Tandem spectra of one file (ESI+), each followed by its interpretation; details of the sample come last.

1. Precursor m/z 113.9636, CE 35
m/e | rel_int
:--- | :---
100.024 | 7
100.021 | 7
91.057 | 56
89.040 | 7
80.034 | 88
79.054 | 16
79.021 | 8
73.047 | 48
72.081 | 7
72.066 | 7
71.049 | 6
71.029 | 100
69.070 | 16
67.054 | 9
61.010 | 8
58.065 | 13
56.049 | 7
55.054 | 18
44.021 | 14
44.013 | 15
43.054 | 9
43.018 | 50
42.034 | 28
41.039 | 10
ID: No formula scored well. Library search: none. RT = 14.2 min

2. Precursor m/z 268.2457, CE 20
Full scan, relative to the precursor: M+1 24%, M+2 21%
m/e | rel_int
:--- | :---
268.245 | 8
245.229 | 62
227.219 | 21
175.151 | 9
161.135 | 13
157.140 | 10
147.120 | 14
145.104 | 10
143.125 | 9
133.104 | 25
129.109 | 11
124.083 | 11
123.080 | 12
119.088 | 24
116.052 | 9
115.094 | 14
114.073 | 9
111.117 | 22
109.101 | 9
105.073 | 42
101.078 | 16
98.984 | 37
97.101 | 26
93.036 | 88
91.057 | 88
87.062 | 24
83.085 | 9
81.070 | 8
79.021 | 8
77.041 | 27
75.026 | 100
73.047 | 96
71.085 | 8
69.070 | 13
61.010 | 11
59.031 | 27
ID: No formula scored well. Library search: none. RT = 14.2 min

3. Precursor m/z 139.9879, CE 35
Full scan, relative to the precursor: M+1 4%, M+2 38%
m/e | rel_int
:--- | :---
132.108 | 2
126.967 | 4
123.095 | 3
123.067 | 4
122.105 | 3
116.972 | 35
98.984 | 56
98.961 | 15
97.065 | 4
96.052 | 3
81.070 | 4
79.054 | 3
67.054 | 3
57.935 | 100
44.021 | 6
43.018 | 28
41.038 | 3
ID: Reads as inorganic or metal-containing ion. This scan alone may not settle the call. Estimated probability 0.78. RT = 14.3 min

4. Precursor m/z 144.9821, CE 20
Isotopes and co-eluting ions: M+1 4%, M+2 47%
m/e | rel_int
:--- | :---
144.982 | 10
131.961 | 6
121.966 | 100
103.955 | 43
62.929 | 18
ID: Reads as inorganic or metal-containing ion. Estimated probability 0.80. RT = 14.3 min

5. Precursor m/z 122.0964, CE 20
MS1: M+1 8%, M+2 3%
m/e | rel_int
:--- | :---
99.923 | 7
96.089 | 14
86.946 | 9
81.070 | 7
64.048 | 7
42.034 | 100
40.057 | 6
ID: Ion C8H12N+, likely [M+H]+ of C8H11N; structure open. This scan alone may not settle the call. Estimated probability 0.84. RT = 14.3 min.
Annotated peaks: 42.034 C2H4N+ loss of C6H8 | 81.070 C6H9+ loss of C2H3N

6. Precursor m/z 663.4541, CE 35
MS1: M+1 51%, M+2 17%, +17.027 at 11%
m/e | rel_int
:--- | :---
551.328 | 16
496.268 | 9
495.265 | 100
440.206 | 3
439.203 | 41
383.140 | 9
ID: Likely Tris(2,4-di-tert-butylphenyl)phosphate, CC(C)(C)c1ccc(OP(=O)(Oc2ccc(C(C)(C)C)cc2C(C)(C)C)Oc2ccc(C(C)(C)C)cc2C(C)(C)C)c(C(C)(C)C)c1 or a close isomer (C42H63O4P, [M+H]+). Class: Organic phosphoric acids and derivatives. Estimated probability 0.77. RT = 14.3 min.
Annotated peaks: 383.140 C22H24O4P+ | 439.203 C26H32O4P+ | 495.265 C30H40O4P+ | 551.328 C34H48O4P+
Structure candidates for C42H63O4P [M+H]+, most likely first: 0.41 Tris(2,4-di-tert-butylphenyl)phosphate, CC(C)(C)c1ccc(OP(=O)(Oc2ccc(C(C)(C)C)cc2C(C)(C)C)Oc2ccc(C(C)(C)C)cc2C(C)(C)C)c(C(C)(C)C)c1 | 0.03 tris(3,5-ditert-butylphenyl) phosphate, CC(C)(C)c1cc(OP(=O)(Oc2cc(C(C)(C)C)cc(C(C)(C)C)c2)Oc2cc(C(C)(C)C)cc(C(C)(C)C)c2)cc(C(C)(C)C)c1 | 0.56 none of these

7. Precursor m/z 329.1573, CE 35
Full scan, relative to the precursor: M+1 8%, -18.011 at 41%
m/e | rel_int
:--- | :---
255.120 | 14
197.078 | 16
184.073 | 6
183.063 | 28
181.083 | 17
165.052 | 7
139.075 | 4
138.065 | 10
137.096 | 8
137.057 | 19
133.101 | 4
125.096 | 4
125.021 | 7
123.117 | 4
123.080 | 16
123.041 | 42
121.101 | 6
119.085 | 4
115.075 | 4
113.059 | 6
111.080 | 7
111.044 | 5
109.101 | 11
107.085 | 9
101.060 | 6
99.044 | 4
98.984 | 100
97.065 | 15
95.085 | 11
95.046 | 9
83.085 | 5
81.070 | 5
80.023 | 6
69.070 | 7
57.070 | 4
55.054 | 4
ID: Ion C14H26NaO7+, likely [M+Na]+ of C14H26O7; structure open. This scan alone may not settle the call. Estimated probability 0.76. RT = 14.3 min.
Annotated peaks: 55.054 C4H7+ | 69.070 C5H9+ | 81.070 C6H9+ | 83.085 C6H11+ | 95.046 C4H8NaO+ | 95.085 C7H11+ | 97.065 C6H9O+ | 99.044 C5H7O2+ | 101.060 C5H9O2+ | 107.085 C8H11+ | 109.101 C8H13+ | 111.044 C6H7O2+ | 111.080 C7H11O+ | 113.059 C6H9O2+ | 115.075 C6H11O2+ | 119.085 C9H11+ | 121.101 C9H13+ | 123.041 C5H8NaO2+ | 123.080 C8H11O+ | 123.117 C9H15+ | 125.021 C4H6NaO3+ | 137.057 C6H10NaO2+ | 137.096 C9H13O+ | 165.052 C7H10NaO3+ | 181.083 C8H14NaO3+ | 183.063 C7H12NaO4+ | 197.078 C8H14NaO4+ | 255.120 C11H20NaO5+ loss of C3H6O2

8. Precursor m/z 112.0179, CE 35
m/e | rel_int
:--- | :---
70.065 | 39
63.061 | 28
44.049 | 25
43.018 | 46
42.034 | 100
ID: Small ions: 44.049 C2H6N+. No formula scored well. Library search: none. RT = 14.3 min

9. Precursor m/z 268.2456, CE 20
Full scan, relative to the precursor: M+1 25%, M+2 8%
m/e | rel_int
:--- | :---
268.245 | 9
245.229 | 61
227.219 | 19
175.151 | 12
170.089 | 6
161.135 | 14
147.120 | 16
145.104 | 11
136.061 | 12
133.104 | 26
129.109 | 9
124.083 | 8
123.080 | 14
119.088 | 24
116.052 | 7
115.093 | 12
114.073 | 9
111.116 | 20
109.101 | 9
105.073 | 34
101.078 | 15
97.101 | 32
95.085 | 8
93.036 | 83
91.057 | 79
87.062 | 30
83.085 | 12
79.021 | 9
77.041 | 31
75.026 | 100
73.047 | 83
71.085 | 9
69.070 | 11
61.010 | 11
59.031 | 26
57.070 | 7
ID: Small ions: 57.070 C4H9+. No formula scored well. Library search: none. RT = 14.3 min

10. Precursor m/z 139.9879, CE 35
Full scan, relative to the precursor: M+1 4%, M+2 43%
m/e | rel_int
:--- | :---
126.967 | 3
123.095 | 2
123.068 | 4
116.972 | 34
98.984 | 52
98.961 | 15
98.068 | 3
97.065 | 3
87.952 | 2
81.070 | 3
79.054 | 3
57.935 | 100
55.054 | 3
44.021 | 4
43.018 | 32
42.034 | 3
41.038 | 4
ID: Reads as inorganic or metal-containing ion. This scan alone may not settle the call. Estimated probability 0.78. RT = 14.4 min

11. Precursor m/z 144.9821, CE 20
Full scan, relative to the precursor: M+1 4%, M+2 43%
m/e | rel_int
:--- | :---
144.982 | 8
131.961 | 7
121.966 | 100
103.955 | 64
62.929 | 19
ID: Reads as inorganic or metal-containing ion. Estimated probability 0.80. RT = 14.4 min

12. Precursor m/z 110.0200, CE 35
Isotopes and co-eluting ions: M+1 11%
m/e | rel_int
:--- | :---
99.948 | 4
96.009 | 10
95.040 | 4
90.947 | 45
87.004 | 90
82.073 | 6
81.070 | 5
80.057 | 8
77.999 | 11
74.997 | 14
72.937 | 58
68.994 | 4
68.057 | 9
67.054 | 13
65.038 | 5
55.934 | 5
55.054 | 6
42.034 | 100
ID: Small ions: 42.034 C2H4N+. No formula scored well. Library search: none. RT = 14.4 min

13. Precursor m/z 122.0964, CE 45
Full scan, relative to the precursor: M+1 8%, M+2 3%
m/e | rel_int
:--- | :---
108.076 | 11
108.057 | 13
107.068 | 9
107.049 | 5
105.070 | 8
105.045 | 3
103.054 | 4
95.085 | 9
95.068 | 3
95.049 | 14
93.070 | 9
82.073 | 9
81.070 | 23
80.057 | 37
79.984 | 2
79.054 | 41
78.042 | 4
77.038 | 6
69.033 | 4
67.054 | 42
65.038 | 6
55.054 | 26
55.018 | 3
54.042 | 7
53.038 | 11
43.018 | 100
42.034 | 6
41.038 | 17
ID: Tentative composition C8H12N+. Much of the strong signal is not assigned to this ion. RT = 14.4 min

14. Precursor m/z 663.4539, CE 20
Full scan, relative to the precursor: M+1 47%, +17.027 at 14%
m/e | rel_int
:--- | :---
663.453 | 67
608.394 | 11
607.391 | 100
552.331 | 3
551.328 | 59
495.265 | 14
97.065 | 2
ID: [M+H]+ of C42H63O4P, probably Tris(2,4-di-tert-butylphenyl)phosphate, CC(C)(C)c1ccc(OP(=O)(Oc2ccc(C(C)(C)C)cc2C(C)(C)C)Oc2ccc(C(C)(C)C)cc2C(C)(C)C)c(C(C)(C)C)c1. Class: Organic phosphoric acids and derivatives. Estimated probability 0.77. RT = 14.4 min.
Annotated peaks: 495.265 C30H40O4P+ | 551.328 C34H48O4P+ | 607.391 C38H56O4P+ loss of C4H8 | 663.453 C42H64O4P+ precursor
Structure candidates for C42H63O4P [M+H]+, most likely first: 0.77 Tris(2,4-di-tert-butylphenyl)phosphate, CC(C)(C)c1ccc(OP(=O)(Oc2ccc(C(C)(C)C)cc2C(C)(C)C)Oc2ccc(C(C)(C)C)cc2C(C)(C)C)c(C(C)(C)C)c1 | 0.23 none of these

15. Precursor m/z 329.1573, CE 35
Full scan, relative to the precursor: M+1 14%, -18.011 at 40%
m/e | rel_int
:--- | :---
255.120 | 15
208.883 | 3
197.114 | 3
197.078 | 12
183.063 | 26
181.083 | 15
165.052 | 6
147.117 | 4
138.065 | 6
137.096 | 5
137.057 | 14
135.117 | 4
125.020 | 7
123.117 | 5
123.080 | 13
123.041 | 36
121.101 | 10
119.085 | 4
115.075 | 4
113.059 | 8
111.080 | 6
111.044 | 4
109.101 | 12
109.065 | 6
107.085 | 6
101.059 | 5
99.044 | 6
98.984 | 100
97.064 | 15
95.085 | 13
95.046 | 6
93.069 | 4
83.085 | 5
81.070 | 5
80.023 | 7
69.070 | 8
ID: Ion C14H26NaO7+, likely [M+Na]+ of C14H26O7; structure open. This scan alone may not settle the call. Estimated probability 0.76. RT = 14.4 min.
Annotated peaks: 69.070 C5H9+ | 81.070 C6H9+ | 83.085 C6H11+ | 95.046 C4H8NaO+ | 95.085 C7H11+ | 97.064 C6H9O+ | 99.044 C5H7O2+ | 101.059 C5H9O2+ | 107.085 C8H11+ | 109.065 C7H9O+ | 109.101 C8H13+ | 111.080 C7H11O+ | 113.059 C6H9O2+ | 115.075 C6H11O2+ | 119.085 C9H11+ | 121.101 C9H13+ | 123.041 C5H8NaO2+ | 123.080 C8H11O+ | 123.117 C9H15+ | 125.020 C4H6NaO3+ | 137.057 C6H10NaO2+ | 137.096 C9H13O+ | 165.052 C7H10NaO3+ | 181.083 C8H14NaO3+ | 183.063 C7H12NaO4+ | 197.078 C8H14NaO4+ | 255.120 C11H20NaO5+ loss of C3H6O2

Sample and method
Species: Homo sapiens
Instrument: Thermo Orbitrap Fusion Lumos Tribrid
Run details: health: leukemia, short-term responder to CD19 CAR T therapy; method: reversed-phase positive mode; material: CAR-T cells; treatment: rapamycin (mTOR inhibitor); outcome: Short term responders
Title: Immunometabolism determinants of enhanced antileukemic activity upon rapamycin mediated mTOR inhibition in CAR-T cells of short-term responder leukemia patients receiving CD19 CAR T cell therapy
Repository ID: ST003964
